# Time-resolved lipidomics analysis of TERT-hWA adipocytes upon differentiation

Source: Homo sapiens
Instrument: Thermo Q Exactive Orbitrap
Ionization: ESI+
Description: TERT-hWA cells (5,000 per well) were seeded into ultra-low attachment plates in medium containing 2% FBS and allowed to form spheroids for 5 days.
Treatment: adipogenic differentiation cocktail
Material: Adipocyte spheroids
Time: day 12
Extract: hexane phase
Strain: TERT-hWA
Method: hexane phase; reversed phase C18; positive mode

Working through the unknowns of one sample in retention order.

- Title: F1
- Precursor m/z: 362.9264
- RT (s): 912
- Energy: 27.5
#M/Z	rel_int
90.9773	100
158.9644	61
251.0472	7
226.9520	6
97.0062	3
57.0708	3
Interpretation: Likely salt cluster ion: C5H5O10Na6+. Estimated probability 0.94.

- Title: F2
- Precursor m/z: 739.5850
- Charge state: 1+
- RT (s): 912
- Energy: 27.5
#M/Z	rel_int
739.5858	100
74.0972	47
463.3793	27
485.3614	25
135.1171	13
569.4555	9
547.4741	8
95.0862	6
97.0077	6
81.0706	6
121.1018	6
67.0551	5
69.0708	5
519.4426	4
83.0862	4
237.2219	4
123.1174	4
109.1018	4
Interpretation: Tentative composition C45H80NaO6+. Estimated probability 0.79.
Peaks:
  m/z 67.0551 C5H7+
  m/z 69.0708 C5H9+
  m/z 81.0706 C6H9+
  m/z 83.0862 C6H11+
  m/z 95.0862 C7H11+
  m/z 109.1018 C8H13+
  m/z 121.1018 C9H13+
  m/z 123.1174 C9H15+
  m/z 135.1171 C10H15+
  m/z 237.2219 C16H29O+
  m/z 485.3614 C29H50NaO4+
  m/z 569.4555 C35H62NaO4+ (loss of C10H18O2)
  m/z 739.5858 C45H80NaO6+ precursor

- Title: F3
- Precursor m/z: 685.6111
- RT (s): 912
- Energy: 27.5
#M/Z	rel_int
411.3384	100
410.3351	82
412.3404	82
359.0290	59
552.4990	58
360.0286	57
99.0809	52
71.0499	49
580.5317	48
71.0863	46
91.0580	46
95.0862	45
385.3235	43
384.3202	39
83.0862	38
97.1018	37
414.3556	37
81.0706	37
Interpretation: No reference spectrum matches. Formula: undetermined. Small ions: 99.0809 C6H11O+, 97.1018 C7H13+, 95.0862 C7H11+, 83.0862 C6H11+, 81.0706 C6H9+, 71.0863 C5H11+, 71.0499 C4H7O+.
